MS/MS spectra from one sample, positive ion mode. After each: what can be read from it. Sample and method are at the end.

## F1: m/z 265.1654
79.020 40
81.033 51 C5H5O+ (C7H20O5 lost)
83.014 54 C4H3O2+ (C8H22O4 lost)
85.028 999 C4H5O2+ (C8H20O4 lost)
89.025 49 C3H5O3+ (C9H20O3 lost)
97.029 168 C5H5O2+ (C7H20O4 lost)
99.047 96
109.019 42
115.035 38
115.051 42
117.066 89
127.020 37
127.038 221 C6H7O3+ (C6H18O3 lost)
128.039 33
135.077 41
145.007 36
145.054 239
163.062 147 C6H11O5+ (C6H14O lost)
206.083 60
207.107 40
Tentatively 2-hexoxy-6-(hydroxymethyl)oxane-3,4,5-triol, CCCCCCOC1OC(CO)C(O)C(O)C1O or a related isomer (C12H24O6, [M+H]+). (p = 0.58). Retention time: 2.2 min.
Ranked candidates for C12H24O6 [M+H]+: 2-hexoxy-6-(hydroxymethyl)oxane-3,4,5-triol, CCCCCCOC1OC(CO)C(O)C(O)C1O 31%; something else 69%

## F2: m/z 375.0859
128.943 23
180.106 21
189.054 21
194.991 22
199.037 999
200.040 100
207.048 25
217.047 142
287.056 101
Best ion formula, uncertain: C22H15O6+. May be an in-source fragment. Much of the strong signal is not assigned to this ion. Retention time: 2.3 min.

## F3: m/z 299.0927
105.031 41
108.020 310
136.015 189
152.011 65
153.072 83 C12H9+ (C5H6O5 lost)
154.025 167
154.075 152
170.020 62
181.065 95 C13H9O+ (C4H6O4 lost)
192.056 50
210.065 333
211.070 141
238.062 881
239.064 186
254.054 62
255.065 100 C15H11O4+ (C2H4O lost)
266.056 597
267.060 68
283.052 74
284.068 389
285.069 81
299.091 999 C17H15O5+ (precursor)
Tentatively 5-hydroxy-6,7-dimethoxyflavone, COc1cc2oc(-c3ccccc3)cc(=O)c2c(O)c1OC or a related isomer (C17H14O5, [M+H]+). Likely class: Flavonoids. (p = 0.64). Retention time: 3.0 min.
Ranked candidates for C17H14O5 [M+H]+: 5-hydroxy-6,7-dimethoxyflavone, COc1cc2oc(-c3ccccc3)cc(=O)c2c(O)c1OC 32%; something else 68%

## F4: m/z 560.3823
87.048 126
103.038 999 C4H7O3+
105.070 150 C8H9+
107.048 261 C7H7O+
123.115 195 C9H15+
127.152 186
133.085 145 C6H13O3+
135.083 120
147.066 179 C6H11O4+
149.092 199
167.105 184
175.098 175 C8H15O4+
177.094 145
177.122 200
200.161 118
247.214 288
285.172 126
291.230 295 C19H31O2+
411.323 137 C28H43O2+ (CH11NO7 lost)
417.218 239
543.331 146
560.375 391 C29H54NO9+ (precursor)
Best ion formula, uncertain: C29H54NO9+. (p = 0.52). Retention time: 4.1 min.
Ranked candidates for C29H50O9 [M+NH4]+: CCCCCCCCCCCCCCCCOC(=O)C1C=C(O)C=CC1(O)C1OC(CO)C(O)C(O)C1O 7%; CCCCCCCCCc1ccc(OCCOCCOCCOCCOCCOCCOCC(=O)O)cc1 5%; CCC(C)CCC(CC)c1ccc(OCCOCCOCCOCCOCCOCCOCC(=O)O)cc1 3%; something else 85%

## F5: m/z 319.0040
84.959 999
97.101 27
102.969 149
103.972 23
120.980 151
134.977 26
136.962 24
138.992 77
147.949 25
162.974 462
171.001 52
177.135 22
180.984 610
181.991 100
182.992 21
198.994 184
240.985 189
Likely inorganic or metal-containing ion. (p = 0.80). Retention time: 8.0 min.

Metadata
Instrument: Maxis II HD Bruker q-TOF
Sample metadata: material: 1-(4-hydroxyphenyl)propane-1,2-diol; run type: standard
Title: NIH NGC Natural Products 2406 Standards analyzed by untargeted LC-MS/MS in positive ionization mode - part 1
Tags: Natural Products, NIH, Standards, Spectral libraries, Pure compounds
Repository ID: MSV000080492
